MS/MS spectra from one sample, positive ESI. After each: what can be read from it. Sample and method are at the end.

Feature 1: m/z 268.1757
117.055	100 C5H9O3+
223.118	79 C9H19O6+ loss of C2H7N
250.106	43
204.101	14
250.071	14
250.127	14
232.095	11
222.113	10
232.118	9
163.097	9 C7H15O4+
224.165	9
250.182	8
208.133	7
208.097	7
176.107	6
236.092	6
89.060	6 C4H9O2+
222.150	6
251.138	5
250.150	5
190.087	5
87.044	5 C4H7O2+
145.050	4 C6H9O4+
222.077	4
119.086	4 C9H11+
232.061	4
194.118	4
206.118	4
105.070	4 C8H9+
152.082	4
208.060	4
180.066	3
191.091	3
251.112	3
133.101	3
163.076	3
Assignment: Ion C11H26NO6+, likely [M+NH4]+ of C11H22O6; structure open. A better scan would help confirm this. Retention time: 2.8 min.

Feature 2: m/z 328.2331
283.176	100 C12H27O7+ loss of C2H7N
89.060	78 C4H9O2+
133.086	60 C6H13O3+
177.112	24 C8H17O4+
328.234	8 C14H34NO7+ precursor
195.123	5 C8H19O5+
239.149	5 C10H23O6+ loss of C4H11NO
Assignment: [M+NH4]+ of C14H30O7; best candidate, uncertain: CCOCCOCCOCCOCCOCCOCCO. Class: Organooxygen compounds. Retention time: 2.9 min.
Possible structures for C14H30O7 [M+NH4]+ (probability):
  CCOCCOCCOCCOCCOCCOCCO, p=63%
  none of these, p=37%

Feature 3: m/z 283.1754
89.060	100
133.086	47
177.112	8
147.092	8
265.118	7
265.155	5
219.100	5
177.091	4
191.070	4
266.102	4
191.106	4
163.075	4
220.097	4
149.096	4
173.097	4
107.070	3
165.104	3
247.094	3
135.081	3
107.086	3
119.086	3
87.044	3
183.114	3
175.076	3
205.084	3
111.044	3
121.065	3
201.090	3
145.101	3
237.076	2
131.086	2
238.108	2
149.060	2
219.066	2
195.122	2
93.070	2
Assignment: Candidate ion formulas, none certain: C12H27O7+ (score 0.56, explains 50%). Top candidate: [M+H]+ of C12H26O7. Assuming C12H27O7+: fragments: 177.112 C8H17O4+, 133.086 C6H13O3+, 89.060 C4H9O2+. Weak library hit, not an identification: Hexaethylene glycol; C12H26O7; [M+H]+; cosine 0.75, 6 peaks. Retention time: 3.0 min.

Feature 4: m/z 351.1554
351.156	100 C17H23N2O6+ precursor
319.129	62 C16H19N2O5+ loss of CH4O
333.143	17
301.118	15 C16H17N2O4+ loss of CH6O2
333.105	9
305.109	5
287.095	4
273.123	4 C15H17N2O3+ loss of C2H6O3
315.130	4
287.132	4
291.132	3
334.130	3 C17H20NO6+ loss of NH3
305.147	3
269.116	3
242.105	3
157.101	3 C12H13+
259.098	3
260.116	3
289.155	2 C16H21N2O3+ loss of CH2O3
213.091	2
197.096	2
145.102	2
315.091	2
173.097	2
176.143	2
269.082	2
159.081	2
215.108	2
143.085	2
199.075	2
245.119	2
163.076	2
119.086	2
187.112	2
241.088	2
95.049	2
Assignment: Ion formula probably C17H23N2O6+. Retention time: 3.0 min.

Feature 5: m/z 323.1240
323.124	100 C15H19N2O6+ precursor
305.112	47
305.149	39
277.116	21
287.099	12
259.100	12
306.098	12 C15H16NO6+ loss of NH3
189.091	11 C12H13O2+
231.099	11
291.133	10
173.096	10 C12H13O+
217.084	9
161.096	9 C11H13O+
287.135	9
203.106	9 C13H15O2+
260.092	9 C14H14NO4+ loss of CH5NO2
233.131	8
157.102	8 C12H13+
119.086	8 C9H11+
234.113	8 C13H16NO3+ loss of C2H3NO3
279.134	8 C14H19N2O4+ loss of CO2
138.092	8 C8H12NO+
171.117	7 C13H15+
232.097	7 C13H14NO3+ loss of C2H5NO3
159.081	7 C11H11O+
259.136	7
263.101	7
95.049	7 C6H7O+
163.075	7 C10H11O2+
175.076	7 C11H11O2+
131.086	7 C10H11+
188.107	6 C12H14NO+
145.101	6 C11H13+
241.087	6
185.096	6 C13H13O+
124.076	6 C7H10NO+
Assignment: Ion C15H19N2O6+, likely [M+H]+ of C15H18N2O6; structure open. Retention time: 3.0 min.

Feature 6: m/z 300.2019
89.060	100 C4H9O2+
133.086	62 C6H13O3+
283.176	56 C12H27O7+ loss of NH3
177.112	20
282.098	12
240.159	9
236.092	6
282.135	5
264.088	5
239.149	5 C10H23O6+ loss of C2H7NO
195.124	5 C8H19O5+
254.102	4
194.080	4
222.113	4
107.071	4
208.096	3
283.122	3
265.107	3
148.075	3
240.086	3
222.077	3
282.171	3
87.044	3
264.124	2
219.103	2
236.129	2
247.097	2
182.081	2
119.086	2
180.102	2
Assignment: [M+NH4]+ of C12H26O7, probably Hexaethylene glycol, OCCOCCOCCOCCOCCOCCO. Class: Organooxygen compounds. Retention time: 3.0 min.
Possible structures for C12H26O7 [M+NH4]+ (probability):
  Hexaethylene glycol, OCCOCCOCCOCCOCCOCCO, p=76%
  none of these, p=24%

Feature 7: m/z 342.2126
297.155	100 C12H25O8+ loss of C2H7N
103.039	83 C4H7O3+
89.060	51 C4H9O2+
87.044	35 C4H7O2+
133.086	32 C6H13O3+
131.070	24 C6H11O3+
177.112	23 C8H17O4+
324.109	21
269.160	16 C11H25O7+ loss of C3H7NO
175.097	15 C8H15O4+
278.104	12
147.066	12 C6H11O4+
325.132	11
295.893	11
306.099	11
296.115	10
191.091	10
279.147	10
251.151	9
307.120	9
324.146	8
163.097	8 C7H15O4+
307.082	7
325.093	7
200.138	7
264.089	7
250.109	6
306.136	6
289.107	6
232.098	5
279.086	5
103.076	5 C5H11O2+
260.095	5
165.112	5 C7H17O4+
261.113	5
243.102	5
Assignment: Tentatively CCOC(=O)COCCOCCOCCOCCOCCO or a related isomer (C14H28O8, [M+NH4]+). Retention time: 3.0 min.
Possible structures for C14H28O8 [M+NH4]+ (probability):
  CCOC(=O)COCCOCCOCCOCCOCCO, p=42%
  none of these, p=58%

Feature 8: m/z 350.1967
350.198	100 C19H28NO5+ precursor
332.187	14 C19H26NO4+ loss of H2O
332.119	3
124.112	3 C8H14N+
190.108	3 C8H16NO4+
332.153	2
306.208	2
269.102	1
304.121	1
333.146	1
314.178	1
305.150	1
288.197	1 C18H26NO2+ loss of CH2O3
166.123	1 C10H16NO+
297.098	1
251.092	1 C13H15O5+ loss of C6H13N
314.145	1
304.157	1
286.181	1
333.111	1
315.105	1
101.060	1 C5H9O2+
164.144	1 C11H18N+
111.044	1 C6H7O2+
155.071	1 C8H11O3+
336.120	1
140.071	1 C7H10NO2+
314.106	1
258.115	1
286.113	1
306.176	1
105.070	1 C8H9+
209.081	1 C11H13O4+
96.081	1 C6H10N+
167.071	1 C9H11O3+
287.140	1
Assignment: Ion formula probably C19H28NO5+. A better scan would help confirm this. Retention time: 3.0 min.

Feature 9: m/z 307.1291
307.129	100 C15H19N2O5+ precursor
289.118	33 C15H17N2O4+ loss of H2O
261.122	14
289.154	14
87.044	7 C4H7O2+
275.103	7 C14H15N2O4+ loss of CH4O
262.107	7 C14H16NO4+ loss of CH3NO
290.103	7 C15H16NO5+ loss of NH3
173.096	6 C12H13O+
215.106	6
244.097	6 C14H14NO3+ loss of CH5NO2
145.101	6 C11H13+
275.140	5
243.103	5
201.091	5 C13H13O2+
143.086	5 C11H11+
109.065	5 C7H9O+
135.081	5 C9H11O+
159.117	5 C12H15+
187.112	5 C13H15O+
157.102	5 C12H13+
95.049	5 C6H7O+
119.086	5 C9H11+
83.049	4 C5H7O+
201.128	4 C14H17O+
147.081	4 C10H11O+
124.076	4 C7H10NO+
133.102	4 C10H13+
263.140	4
271.105	4
229.123	4
189.091	4 C12H13O2+
246.113	4 C14H16NO3+ loss of CH3NO2
159.081	4 C11H11O+
245.128	4 C14H17N2O2+ loss of CH2O3
261.151	4
Assignment: Ion formula probably C15H19N2O5+. Retention time: 3.1 min.

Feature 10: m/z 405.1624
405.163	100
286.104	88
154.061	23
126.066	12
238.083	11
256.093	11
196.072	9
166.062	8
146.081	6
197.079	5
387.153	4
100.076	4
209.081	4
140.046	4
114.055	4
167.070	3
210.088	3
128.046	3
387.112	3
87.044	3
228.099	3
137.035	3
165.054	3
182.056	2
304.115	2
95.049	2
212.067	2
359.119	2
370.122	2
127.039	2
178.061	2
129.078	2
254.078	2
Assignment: By mass alone: 154.061 C6H8N3O2+, 146.081 C6H12NO3+, 126.066 C5H8N3O+. Candidate ion formulas, none certain: C15H25N4O9+ (score 0.32, explains 93%). Retention time: 3.1 min.

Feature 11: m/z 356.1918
103.039	100 C4H7O3+
265.129	54 C11H21O7+ loss of C3H9NO2
338.125	54
321.099	30
339.109	27
320.115	27
292.119	25
311.133	24 C12H23O9+ loss of C2H7N
293.105	21
101.060	20 C5H9O2+
143.070	20 C7H11O3+
103.075	19 C5H11O2+
191.092	19 C8H15O5+
321.135	16
275.092	13
303.087	13
111.044	13 C6H7O2+
310.130	12
87.044	12 C4H7O2+
99.044	12 C5H7O2+
205.087	11
292.084	11
274.111	11
75.044	11 C3H7O2+
235.117	10 C10H19O6+
229.086	10
320.079	10
278.104	10
339.146	9
302.104	9
231.102	9
247.097	9
296.115	9
246.114	9
147.066	8 C6H11O4+
338.159	8
Assignment: Ion C14H30NO9+, likely [M+NH4]+ of C14H26O9; structure open. A better scan would help confirm this. Retention time: 3.1 min.
Possible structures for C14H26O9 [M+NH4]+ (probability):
  CCOC(=O)COCCOCCOCCOCCOCC(=O)O, p=15%
  none of these, p=85%

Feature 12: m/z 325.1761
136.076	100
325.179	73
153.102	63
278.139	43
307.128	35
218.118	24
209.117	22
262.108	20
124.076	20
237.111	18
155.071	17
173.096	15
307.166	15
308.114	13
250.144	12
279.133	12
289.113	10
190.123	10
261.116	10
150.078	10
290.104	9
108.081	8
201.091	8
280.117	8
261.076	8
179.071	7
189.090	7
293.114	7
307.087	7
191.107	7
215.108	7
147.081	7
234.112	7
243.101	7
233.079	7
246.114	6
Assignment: Mass differences fit H2O to 307.166, C2H6O to 279.133, C2H5NO2 to 250.144. Candidate ion formulas, none certain: C16H25N2O5+ (score 0.88, explains 67%). Top candidate: [M+H]+ of C16H24N2O5. Assuming C16H25N2O5+: peaks explained: 307.166 C16H23N2O4+, 280.117 C14H18NO5+, 279.133 C14H19N2O4+, 278.139 C15H20NO4+, 262.108 C14H16NO4+, 250.144 C14H20NO3+, 246.114 C14H16NO3+, 243.101 C15H15O3+, 234.112 C13H16NO3+, 218.118 C13H16NO2+, 215.108 C14H15O2+, 209.117 C12H17O3+, 201.091 C13H13O2+, 191.107 C12H15O2+, 190.123 C12H16NO+, 189.090 C12H13O2+, 179.071 C10H11O3+, 173.096 C12H13O+, 155.071 C8H11O3+, 153.102 C8H13N2O+, 147.081 C10H11O+, 136.076 C8H10NO+, 124.076 C7H10NO+, 108.081 C7H10N+. Retention time: 3.1 min.

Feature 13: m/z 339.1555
339.156	100 C16H23N2O6+ precursor
321.144	44 C16H21N2O5+ loss of H2O
303.132	18
321.104	16
275.090	10
322.131	9
293.109	9
247.095	9
201.091	7 C13H13O2+
307.129	7 C15H19N2O5+ loss of CH4O
275.129	7
145.101	7 C11H13+
293.147	7
229.085	6
303.090	6
185.097	6 C13H13O+
173.096	6 C12H13O+
189.091	6 C12H13O2+
257.116	6
231.101	6
187.112	6 C13H15O+
215.107	5 C14H15O2+
229.122	5 C15H17O2+
161.096	5 C11H13O+
157.102	5 C12H13+
133.101	5 C10H13+
213.091	5 C14H13O2+
233.079	5
289.117	5
124.076	5 C7H10NO+
191.106	4 C12H15O2+
257.082	4 C15H13O4+ loss of CH10N2O2
276.124	4
294.135	4
187.076	4 C12H11O2+
159.081	4 C11H11O+
Assignment: Ion formula C16H23N2O6+; adduct and structure open. A better scan would help confirm this. Retention time: 3.1 min.
Possible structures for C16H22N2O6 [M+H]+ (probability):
  Pyriferine b, C=C1CCC(OC)C(=O)C1=C(O)C1(C)NC(=O)CCC(N)C(=O)O1, p=11%
  none of these, p=89%

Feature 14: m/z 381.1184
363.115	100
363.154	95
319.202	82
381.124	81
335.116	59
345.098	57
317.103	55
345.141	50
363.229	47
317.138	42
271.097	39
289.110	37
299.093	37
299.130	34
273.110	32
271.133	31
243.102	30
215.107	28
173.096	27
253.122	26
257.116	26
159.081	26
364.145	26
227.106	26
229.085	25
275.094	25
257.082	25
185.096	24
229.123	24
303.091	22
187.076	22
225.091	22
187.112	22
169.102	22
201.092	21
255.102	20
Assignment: Ion formula probably C18H21O9+. This ion alone may not settle the call. Retention time: 3.2 min.

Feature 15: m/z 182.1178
182.118	100 C10H16NO2+ precursor
85.065	63 C5H9O+ loss of C5H7NO
164.071	40
164.107	34 C10H14NO+ loss of H2O
136.076	29 C8H10NO+ loss of C2H6O
108.081	16 C7H10N+ loss of C3H6O2
98.060	11 C5H8NO+ loss of C5H8O
154.086	7 C8H12NO2+ loss of C2H4
165.055	5
124.076	5 C7H10NO+ loss of C3H6O
154.123	4 C9H16NO+ loss of CO
140.071	3 C7H10NO2+ loss of C3H6
150.067	3
150.055	3
122.060	3 C7H8NO+ loss of C3H8O
136.111	2
137.060	1
124.112	1
123.081	1
140.107	1
123.055	1
122.105	1
Assignment: Ion C10H16NO2+, likely [M+H]+ of C10H15NO2; structure open. Retention time: 3.2 min.

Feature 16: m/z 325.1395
325.140	100 C15H21N2O6+ precursor
307.128	73
136.076	51 C8H10NO+
209.117	34 C12H17O3+
153.102	34 C8H13N2O+
237.112	32 C13H17O4+ loss of C2H4N2O2
250.107	29 C13H16NO4+ loss of C2H5NO2
278.139	28
308.114	26 C15H18NO6+ loss of NH3
218.118	23 C13H16NO2+
279.135	22 C14H19N2O4+ loss of CH2O2
173.096	20 C12H13O+
261.115	20
307.165	20
289.113	19
124.076	17 C7H10NO+
215.106	16 C14H15O2+
243.101	16
262.107	16 C14H16NO4+ loss of CH5NO2
201.091	15 C13H13O2+
219.099	14
191.107	14 C12H15O2+
293.117	13
290.103	12 C15H16NO5+ loss of H2O + NH3
280.116	12
279.085	12
233.116	12
145.101	11 C11H13+
161.096	11 C11H13O+
163.076	11 C10H11O2+
177.091	10 C11H13O2+
234.113	10 C13H16NO3+ loss of C2H5NO3
189.092	10 C12H13O2+
203.106	10 C13H15O2+
307.085	9
159.081	9 C11H11O+
Assignment: Ion formula C15H21N2O6+; adduct and structure open. Retention time: 3.2 min.

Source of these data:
Source given for the study: environmental samples
Mass spectrometer: Q Exactive
Preparation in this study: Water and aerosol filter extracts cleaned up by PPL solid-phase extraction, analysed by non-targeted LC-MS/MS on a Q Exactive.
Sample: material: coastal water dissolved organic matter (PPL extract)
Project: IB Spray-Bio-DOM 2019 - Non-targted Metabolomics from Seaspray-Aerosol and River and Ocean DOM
